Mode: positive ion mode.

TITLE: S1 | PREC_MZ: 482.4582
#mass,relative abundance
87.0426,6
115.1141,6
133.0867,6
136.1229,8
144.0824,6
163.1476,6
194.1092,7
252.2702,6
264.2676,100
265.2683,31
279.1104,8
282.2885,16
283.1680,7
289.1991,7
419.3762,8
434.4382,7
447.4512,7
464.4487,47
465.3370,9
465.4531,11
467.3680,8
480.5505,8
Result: Neutral losses: H2O to 464.4487. By mass alone: 163.1476 C12H19+. No confident formula. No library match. Retention time: 527 s.

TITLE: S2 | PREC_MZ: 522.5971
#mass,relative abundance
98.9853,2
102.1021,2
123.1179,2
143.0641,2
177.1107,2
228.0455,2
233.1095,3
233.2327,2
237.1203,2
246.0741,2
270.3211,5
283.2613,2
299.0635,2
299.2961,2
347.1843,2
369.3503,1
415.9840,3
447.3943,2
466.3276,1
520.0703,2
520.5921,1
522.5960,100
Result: Ion formula probably C36H76N+. Retention time: 537 s.

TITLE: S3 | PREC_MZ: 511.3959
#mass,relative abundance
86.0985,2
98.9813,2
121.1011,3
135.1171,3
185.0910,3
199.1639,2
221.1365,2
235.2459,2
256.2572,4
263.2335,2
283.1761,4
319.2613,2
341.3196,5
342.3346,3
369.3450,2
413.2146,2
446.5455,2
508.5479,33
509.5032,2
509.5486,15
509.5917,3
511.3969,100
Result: Ion formula probably C28H56NaO6+. A better scan would help confirm this. Retention time: 522 s.

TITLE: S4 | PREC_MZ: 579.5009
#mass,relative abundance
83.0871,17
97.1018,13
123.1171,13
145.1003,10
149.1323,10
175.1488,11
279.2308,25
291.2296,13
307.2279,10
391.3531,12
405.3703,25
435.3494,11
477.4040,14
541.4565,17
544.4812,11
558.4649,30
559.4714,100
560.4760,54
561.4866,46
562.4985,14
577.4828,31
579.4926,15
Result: Ion formula probably C36H67O5+. A better scan would help confirm this. Retention time: 527 s.

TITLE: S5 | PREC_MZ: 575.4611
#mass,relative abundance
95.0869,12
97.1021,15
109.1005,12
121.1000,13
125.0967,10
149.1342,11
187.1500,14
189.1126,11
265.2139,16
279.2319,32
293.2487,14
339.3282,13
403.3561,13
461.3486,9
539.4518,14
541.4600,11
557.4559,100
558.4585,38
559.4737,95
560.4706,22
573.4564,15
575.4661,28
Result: By mass alone: 125.0967 C8H13O+, 109.1005 C8H13+. No confident formula. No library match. Retention time: 521 s.

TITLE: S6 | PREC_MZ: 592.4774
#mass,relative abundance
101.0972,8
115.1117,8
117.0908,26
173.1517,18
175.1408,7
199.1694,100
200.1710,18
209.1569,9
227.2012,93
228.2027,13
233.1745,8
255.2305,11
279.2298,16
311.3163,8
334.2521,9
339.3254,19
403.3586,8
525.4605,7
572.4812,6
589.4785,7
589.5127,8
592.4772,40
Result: Ion formula probably C32H66NO8+. Another ion of the same compound would help confirm this. Confidence 0.79. Retention time: 523 s.
Fragment ions: 115.1117 C7H15O+; 117.0908 C6H13O2+; 199.1694 C12H23O2+; 227.2012 C14H27O2+; 233.1745 C12H25O4+; 255.2305 C16H31O2+; 279.2298 C18H31O2+; 339.3254 C22H43O2+; 592.4772 C32H66NO8+ precursor

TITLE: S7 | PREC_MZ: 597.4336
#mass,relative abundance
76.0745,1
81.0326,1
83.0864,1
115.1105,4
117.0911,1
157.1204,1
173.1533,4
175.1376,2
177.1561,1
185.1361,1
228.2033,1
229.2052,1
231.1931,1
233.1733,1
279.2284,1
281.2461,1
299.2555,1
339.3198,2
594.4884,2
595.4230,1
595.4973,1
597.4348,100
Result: Ion formula probably C32H62NaO8+. Another ion of the same compound would help confirm this. Retention time: 523 s.

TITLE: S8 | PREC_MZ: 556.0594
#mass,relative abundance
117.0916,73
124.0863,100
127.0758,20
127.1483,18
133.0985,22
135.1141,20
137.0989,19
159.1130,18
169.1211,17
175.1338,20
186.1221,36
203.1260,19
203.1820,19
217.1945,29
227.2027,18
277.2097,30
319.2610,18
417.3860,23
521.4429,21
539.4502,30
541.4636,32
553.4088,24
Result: By mass alone: 127.1483 C9H19+, 127.0758 C7H11O2+, 124.0863 C6H10N3+, 117.0916 C6H13O2+. No confident formula. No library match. Retention time: 540 s.

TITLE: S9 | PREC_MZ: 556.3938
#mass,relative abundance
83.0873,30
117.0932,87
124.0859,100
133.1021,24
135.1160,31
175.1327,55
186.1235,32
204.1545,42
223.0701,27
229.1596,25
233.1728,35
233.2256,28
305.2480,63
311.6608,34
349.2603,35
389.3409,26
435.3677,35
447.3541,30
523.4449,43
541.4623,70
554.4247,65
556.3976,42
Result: By mass alone: 135.1160 C10H15+, 124.0859 C6H10N3+. No confident formula. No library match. Retention time: 539 s.

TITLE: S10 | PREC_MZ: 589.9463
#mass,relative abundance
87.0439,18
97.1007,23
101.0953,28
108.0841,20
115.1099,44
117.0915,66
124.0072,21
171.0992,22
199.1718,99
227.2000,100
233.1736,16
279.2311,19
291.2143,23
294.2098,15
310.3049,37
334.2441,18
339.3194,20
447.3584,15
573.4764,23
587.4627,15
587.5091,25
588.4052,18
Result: By mass alone: 117.0915 C6H13O2+, 97.1007 C7H13+, 87.0439 C4H7O2+. No confident formula. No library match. Retention time: 522 s.

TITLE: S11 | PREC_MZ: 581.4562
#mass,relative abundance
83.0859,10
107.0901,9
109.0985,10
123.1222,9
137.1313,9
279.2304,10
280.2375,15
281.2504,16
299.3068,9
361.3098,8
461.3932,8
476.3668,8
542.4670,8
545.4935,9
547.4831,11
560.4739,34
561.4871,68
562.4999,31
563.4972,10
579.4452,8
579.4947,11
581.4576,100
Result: Ion formula probably C36H62NaO4+. Another ion of the same compound would help confirm this. Some main peaks are unassigned, so the spectrum may be mixed. Retention time: 538 s.

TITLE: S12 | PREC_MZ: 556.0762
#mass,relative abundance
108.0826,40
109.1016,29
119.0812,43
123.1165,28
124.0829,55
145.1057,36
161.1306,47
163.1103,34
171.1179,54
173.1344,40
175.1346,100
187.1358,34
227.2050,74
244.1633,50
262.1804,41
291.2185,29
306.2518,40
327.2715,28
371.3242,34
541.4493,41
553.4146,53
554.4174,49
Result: By mass alone: 123.1165 C9H15+, 119.0812 C4H11N2O2+, 109.1016 C8H13+. No confident formula. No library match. Retention time: 538 s.

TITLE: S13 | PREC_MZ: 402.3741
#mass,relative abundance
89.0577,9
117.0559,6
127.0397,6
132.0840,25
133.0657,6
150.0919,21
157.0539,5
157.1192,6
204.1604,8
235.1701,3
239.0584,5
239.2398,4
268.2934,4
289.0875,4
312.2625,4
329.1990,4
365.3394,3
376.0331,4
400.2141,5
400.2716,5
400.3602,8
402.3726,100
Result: Ion formula probably C27H48NO+. A better scan would help confirm this. Retention time: 544 s.

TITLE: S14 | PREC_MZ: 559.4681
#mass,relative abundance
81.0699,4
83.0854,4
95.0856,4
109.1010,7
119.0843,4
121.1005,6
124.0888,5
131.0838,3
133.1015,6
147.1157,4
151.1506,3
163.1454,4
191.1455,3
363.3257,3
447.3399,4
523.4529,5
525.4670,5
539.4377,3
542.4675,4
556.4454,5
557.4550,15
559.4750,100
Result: Ion formula probably C36H63O4+. A better scan would help confirm this. Retention time: 531 s.

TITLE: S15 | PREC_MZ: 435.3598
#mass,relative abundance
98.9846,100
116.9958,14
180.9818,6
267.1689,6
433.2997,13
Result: [M+H]+ of C24H51O4P; best candidate, uncertain: Tris(2-ethylhexyl)phosphate, CCCCC(CC)COP(=O)(OCC(CC)CCCC)OCC(CC)CCCC. Confidence 0.64. Retention time: 527 s.
Fragment ions: 98.9846 H4O4P+
Possible structures for C24H51O4P [M+H]+ (probability): Tris(2-ethylhexyl)phosphate, CCCCC(CC)COP(=O)(OCC(CC)CCCC)OCC(CC)CCCC 64%; dodecyl dihexyl phosphate, CCCCCCCCCCCCOP(=O)(OCCCCCC)OCCCCCC 8%; trioctyl phosphate, CCCCCCCCOP(=O)(OCCCCCCCC)OCCCCCCCC 6%; didodecyl hydrogen phosphate, CCCCCCCCCCCCOP(=O)(O)OCCCCCCCCCCCC 3%; none of these 19%

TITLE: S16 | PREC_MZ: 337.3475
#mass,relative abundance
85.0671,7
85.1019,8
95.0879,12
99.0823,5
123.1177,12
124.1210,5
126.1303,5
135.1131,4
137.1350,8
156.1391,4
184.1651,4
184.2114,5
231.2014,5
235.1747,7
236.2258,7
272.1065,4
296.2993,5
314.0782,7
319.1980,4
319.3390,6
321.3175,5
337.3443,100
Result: Ion formula probably C23H45O+. A better scan would help confirm this. Retention time: 520 s.

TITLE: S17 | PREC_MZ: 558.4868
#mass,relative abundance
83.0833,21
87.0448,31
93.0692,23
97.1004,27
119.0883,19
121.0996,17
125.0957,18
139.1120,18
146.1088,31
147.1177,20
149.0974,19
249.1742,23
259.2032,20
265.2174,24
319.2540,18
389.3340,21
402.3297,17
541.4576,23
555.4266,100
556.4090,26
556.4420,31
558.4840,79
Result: Ion formula probably C34H65NNaO3+. Another ion of the same compound would help confirm this. Retention time: 525 s.

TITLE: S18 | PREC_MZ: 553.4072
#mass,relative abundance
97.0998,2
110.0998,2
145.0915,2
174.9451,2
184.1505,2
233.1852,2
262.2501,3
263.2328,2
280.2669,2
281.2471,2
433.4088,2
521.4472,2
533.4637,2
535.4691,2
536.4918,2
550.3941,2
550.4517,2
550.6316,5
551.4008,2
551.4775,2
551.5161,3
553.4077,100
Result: Ion formula probably C30H58NaO7+. A better scan would help confirm this. Retention time: 527 s.

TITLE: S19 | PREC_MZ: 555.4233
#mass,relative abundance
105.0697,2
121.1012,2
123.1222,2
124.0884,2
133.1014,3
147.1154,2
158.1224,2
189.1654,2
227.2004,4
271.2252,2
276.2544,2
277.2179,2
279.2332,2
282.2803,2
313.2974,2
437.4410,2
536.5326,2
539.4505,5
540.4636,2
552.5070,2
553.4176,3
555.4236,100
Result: Ion formula probably C30H60NaO7+. A better scan would help confirm this. Retention time: 521 s.

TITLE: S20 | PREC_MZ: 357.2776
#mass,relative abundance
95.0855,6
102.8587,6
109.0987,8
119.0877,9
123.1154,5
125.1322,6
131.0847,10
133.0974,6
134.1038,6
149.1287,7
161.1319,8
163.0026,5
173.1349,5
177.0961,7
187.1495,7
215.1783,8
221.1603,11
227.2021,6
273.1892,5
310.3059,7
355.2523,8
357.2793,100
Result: Ion formula probably C24H37O2+. Retention time: 535 s.

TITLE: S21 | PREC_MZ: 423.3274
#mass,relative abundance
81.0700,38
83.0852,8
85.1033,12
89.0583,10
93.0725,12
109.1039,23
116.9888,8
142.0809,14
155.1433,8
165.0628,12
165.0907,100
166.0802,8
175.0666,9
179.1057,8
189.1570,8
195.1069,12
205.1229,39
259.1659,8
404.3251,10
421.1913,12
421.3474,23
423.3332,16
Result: Likely formula C29H42O2 ([M+H]+, ion C29H43O2+). A better scan would help confirm this. Confidence 0.75. Retention time: 524 s.
Fragment ions: 81.0700 C6H9+; 83.0852 C6H11+; 155.1433 C10H19O+; 165.0907 C10H13O2+; 179.1057 C11H15O2+; 205.1229 C13H17O2+
Possible structures (probability): CC(C)=CCCC(C)=CC=CC(C)=CCCC1(C)CCc2c(C)c(O)c(C)c(C)c2O1 as [M+H]+ 19%; Vatiquinone, CC(C)=CCCC(C)=CCCC(C)=CCCC(C)(O)CCC1=C(C)C(=O)C(C)=C(C)C1=O as [M+H-H2O]+ 6%; none of these 75%

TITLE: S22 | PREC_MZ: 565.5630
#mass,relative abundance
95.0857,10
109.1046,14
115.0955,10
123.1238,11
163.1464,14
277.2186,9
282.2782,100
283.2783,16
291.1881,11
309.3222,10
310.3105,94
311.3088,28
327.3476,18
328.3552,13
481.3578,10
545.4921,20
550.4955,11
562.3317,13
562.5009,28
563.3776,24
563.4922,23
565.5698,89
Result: Ion formula probably C36H73N2O2+. A better scan would help confirm this. Retention time: 529 s.

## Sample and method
Organism: Homo sapiens
Mass spectrometer: maXis impact HD
Study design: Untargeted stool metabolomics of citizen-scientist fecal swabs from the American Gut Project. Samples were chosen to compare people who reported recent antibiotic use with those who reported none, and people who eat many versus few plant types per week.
Material: stool (fecal swab)
Method: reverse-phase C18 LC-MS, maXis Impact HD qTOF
Extract: 90% ethanol-water
Study: American Gut Phase 1 - Metabolomics
